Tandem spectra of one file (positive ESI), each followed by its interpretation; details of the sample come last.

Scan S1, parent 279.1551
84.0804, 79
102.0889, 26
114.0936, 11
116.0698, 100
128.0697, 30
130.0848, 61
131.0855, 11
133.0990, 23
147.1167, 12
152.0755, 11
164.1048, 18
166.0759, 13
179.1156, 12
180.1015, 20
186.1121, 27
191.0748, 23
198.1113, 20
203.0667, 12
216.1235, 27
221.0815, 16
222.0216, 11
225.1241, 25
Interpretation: Likely formula C11H22N2O6 ([M+H]+, ion C11H23N2O6+). Class: Carboxylic acids and derivatives. (p = 0.88). Observed at 0.2 min.
Peak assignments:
216.1235 C10H18NO4+
198.1113 C10H16NO3+
186.1121 C9H16NO3+
180.1015 C10H14NO2+
128.0697 C6H10NO2+
116.0698 C5H10NO2+
84.0804 C5H10N+
Ranked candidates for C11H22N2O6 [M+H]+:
NC(CCCCNCC(=O)C(O)C(O)CO)C(=O)O 0.32
NC(CCCCNCC1(O)OCC(O)C1O)C(=O)O 0.26
not listed 0.42

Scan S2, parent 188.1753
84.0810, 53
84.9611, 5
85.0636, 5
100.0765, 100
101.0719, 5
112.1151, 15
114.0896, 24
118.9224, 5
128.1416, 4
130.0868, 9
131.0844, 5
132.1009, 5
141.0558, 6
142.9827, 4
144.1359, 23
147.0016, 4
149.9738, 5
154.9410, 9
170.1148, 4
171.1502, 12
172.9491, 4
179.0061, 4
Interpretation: The ion is C9H22N3O+. This scan alone may not settle the call. Observed at 0.2 min.

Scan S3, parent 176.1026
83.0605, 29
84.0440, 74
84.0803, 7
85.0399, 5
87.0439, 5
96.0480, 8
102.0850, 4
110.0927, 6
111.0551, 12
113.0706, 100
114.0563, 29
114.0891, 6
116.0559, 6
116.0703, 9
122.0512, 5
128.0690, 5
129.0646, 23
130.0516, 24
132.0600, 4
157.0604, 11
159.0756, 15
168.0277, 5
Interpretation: [M+H]+ of C6H13N3O3; a weak lead is Citrulline, NC(=O)NCCCC(N)C(=O)O or something close to it. Class: Carboxylic acids and derivatives. (p = 0.59). Observed at 0.3 min.
Peak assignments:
159.0756 C6H11N2O3+
116.0703 C5H10NO2+
113.0706 C5H9N2O+
111.0551 C5H7N2O+
87.0439 C4H7O2+
85.0399 C3H5N2O+
84.0803 C5H10N+
84.0440 C4H6NO+
83.0605 C4H7N2+
Ranked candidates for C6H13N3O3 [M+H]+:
Citrulline, NC(=O)NCCCC(N)C(=O)O 0.44
not listed 0.56

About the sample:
Organism: Mus musculus
Acquired on: impact
Sample metadata: health: healthy; material: caecum tissue; method: C18 RP-UHPLC, Bruker Maxis Impact, positive ESI; extract: methanol-water (1:1)
Data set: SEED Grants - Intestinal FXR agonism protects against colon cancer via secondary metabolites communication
